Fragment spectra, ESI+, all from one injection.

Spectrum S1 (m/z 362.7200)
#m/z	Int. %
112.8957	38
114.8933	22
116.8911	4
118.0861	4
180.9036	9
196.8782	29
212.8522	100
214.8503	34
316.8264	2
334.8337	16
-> Reads as inorganic or metal-containing ion. Estimated probability 0.65. Eluted at 0.3 min.

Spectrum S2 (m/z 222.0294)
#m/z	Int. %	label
72.0811	100	C4H10N+
86.0965	40	C5H12N+
104.1070	63	C5H14NO+
118.0864	19
124.9227	9
138.0550	9
162.9558	37	C2H5KO4P+
168.1019	15
185.1285	11
186.1128	29
198.9966	70
204.1250	16
217.0072	28
222.0298	37	precursor
-> Tentative composition C5H14KNO4P+. Another ion of the same compound would help confirm this. Estimated probability 0.86. Eluted at 0.3 min.

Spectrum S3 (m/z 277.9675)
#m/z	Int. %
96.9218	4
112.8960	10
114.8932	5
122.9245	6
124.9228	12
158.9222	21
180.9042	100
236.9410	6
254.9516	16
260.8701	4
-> Reads as inorganic or metal-containing ion. Estimated probability 0.80. Eluted at 0.2 min.

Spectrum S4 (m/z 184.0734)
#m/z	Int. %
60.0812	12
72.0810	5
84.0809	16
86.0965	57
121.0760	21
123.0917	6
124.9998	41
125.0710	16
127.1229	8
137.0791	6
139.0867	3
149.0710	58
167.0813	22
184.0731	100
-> Ion formula C5H15NO4P+; adduct and structure open. Eluted at 0.3 min.

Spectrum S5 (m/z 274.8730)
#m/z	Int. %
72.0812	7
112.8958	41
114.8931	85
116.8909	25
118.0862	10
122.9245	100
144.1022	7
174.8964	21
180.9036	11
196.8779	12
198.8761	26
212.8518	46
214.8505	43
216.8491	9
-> Reads as inorganic or metal-containing ion. Estimated probability 0.80. Eluted at 0.3 min.

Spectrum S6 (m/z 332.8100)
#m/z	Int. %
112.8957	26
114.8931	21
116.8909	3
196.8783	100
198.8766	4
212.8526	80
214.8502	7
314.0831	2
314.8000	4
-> Reads as inorganic or metal-containing ion. Estimated probability 0.80. Eluted at 0.3 min.

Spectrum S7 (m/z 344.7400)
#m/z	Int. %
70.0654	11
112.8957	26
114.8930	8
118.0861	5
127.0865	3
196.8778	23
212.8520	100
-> Reads as inorganic or metal-containing ion. Estimated probability 0.80. Eluted at 0.3 min.

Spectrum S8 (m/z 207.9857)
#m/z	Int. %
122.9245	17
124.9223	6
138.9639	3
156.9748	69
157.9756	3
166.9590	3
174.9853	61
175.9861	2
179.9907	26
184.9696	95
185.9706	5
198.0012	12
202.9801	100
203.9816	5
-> Reads as inorganic or metal-containing ion. Estimated probability 0.80. Eluted at 0.2 min.

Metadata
Organism: Homo sapiens
Instrument: Q Exactive
Preparation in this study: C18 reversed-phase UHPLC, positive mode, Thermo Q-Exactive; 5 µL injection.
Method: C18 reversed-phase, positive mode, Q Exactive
Time: 19:00
Dataset: SEED - - part 1 Jan 2018
